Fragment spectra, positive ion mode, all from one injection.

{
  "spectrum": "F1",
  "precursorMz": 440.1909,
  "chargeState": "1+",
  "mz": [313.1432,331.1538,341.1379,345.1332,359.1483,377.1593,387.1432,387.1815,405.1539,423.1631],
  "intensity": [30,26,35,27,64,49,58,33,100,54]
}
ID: C21H30NO9+; most likely C21H26O9 as [M+NH4]+. No structure assigned. It comes off at 329 s.

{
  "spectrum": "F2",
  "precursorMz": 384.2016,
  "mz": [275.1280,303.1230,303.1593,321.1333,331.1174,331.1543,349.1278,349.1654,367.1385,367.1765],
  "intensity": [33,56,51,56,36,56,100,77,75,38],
  "assignment": ["C16H19O4+","C17H19O5+","C18H23O4+","C17H21O6+","","C19H23O5+","","C19H25O6+","","C19H27O7+"]
}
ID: C19H30NO7+; most likely C19H26O7 as [M+NH4]+. No structure assigned. (p = 0.99). It comes off at 321 s.

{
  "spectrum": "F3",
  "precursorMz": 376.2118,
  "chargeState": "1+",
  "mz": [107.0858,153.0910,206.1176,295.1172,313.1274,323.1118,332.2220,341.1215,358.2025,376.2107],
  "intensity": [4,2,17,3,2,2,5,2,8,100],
  "assignment": ["C8H11+","C9H13O2+","C12H16NO2+","","","","C20H30NO3+","","C21H28NO4+","C21H30NO5+ (precursor)"]
}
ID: C21H30NO5+; most likely C21H29NO5 as [M+H]+. No structure assigned. (p = 0.76). It comes off at 300 s.

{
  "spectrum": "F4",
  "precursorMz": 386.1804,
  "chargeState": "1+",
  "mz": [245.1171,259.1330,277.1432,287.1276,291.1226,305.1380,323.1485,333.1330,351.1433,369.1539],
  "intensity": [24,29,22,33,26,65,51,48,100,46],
  "assignment": ["C15H17O3+","C16H19O3+","C16H21O4+","C17H19O4+","C16H19O5+","C17H21O5+","","C18H21O6+","",""]
}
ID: C18H28NO8+; most likely C18H24O8 as [M+NH4]+. No structure assigned. (p = 0.99). It comes off at 334 s.

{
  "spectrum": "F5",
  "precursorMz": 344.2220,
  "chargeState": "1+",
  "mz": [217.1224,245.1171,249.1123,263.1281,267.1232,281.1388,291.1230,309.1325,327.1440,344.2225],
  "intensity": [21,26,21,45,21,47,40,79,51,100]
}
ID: Composition C21H30NO3+; not identified further. A better scan would help confirm this. It comes off at 312 s.

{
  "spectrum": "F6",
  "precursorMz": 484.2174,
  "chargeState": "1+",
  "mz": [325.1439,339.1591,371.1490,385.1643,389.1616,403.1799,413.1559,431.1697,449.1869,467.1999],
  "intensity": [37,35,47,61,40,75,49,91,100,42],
  "assignment": ["C20H21O4+","C21H23O4+","C21H23O6+","C22H25O6+","","","","C23H27O8+","",""]
}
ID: Composition C23H34NO10+; not identified further. (p = 0.95). It comes off at 335 s.

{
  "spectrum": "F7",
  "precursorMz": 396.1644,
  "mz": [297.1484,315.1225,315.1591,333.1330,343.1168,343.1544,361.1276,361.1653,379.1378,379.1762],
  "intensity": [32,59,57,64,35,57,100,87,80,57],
  "assignment": ["","C18H19O5+","","C18H21O6+","","","","","",""]
}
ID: C19H26NO8+; most likely C19H22O8 as [M+NH4]+. No structure assigned. (p = 0.90). It comes off at 314 s.

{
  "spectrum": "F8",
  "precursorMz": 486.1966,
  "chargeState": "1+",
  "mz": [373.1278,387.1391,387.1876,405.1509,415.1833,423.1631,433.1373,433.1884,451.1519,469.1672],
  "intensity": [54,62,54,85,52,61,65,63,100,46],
  "assignment": ["C20H21O7+","","","","C19H29NO9+•","","","","",""]
}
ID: Composition C22H32NO11+; not identified further. A better scan would help confirm this. (p = 0.98). It comes off at 318 s.

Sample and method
Source given for the study: environmental samples
Acquired on: Q Exactive
Preparation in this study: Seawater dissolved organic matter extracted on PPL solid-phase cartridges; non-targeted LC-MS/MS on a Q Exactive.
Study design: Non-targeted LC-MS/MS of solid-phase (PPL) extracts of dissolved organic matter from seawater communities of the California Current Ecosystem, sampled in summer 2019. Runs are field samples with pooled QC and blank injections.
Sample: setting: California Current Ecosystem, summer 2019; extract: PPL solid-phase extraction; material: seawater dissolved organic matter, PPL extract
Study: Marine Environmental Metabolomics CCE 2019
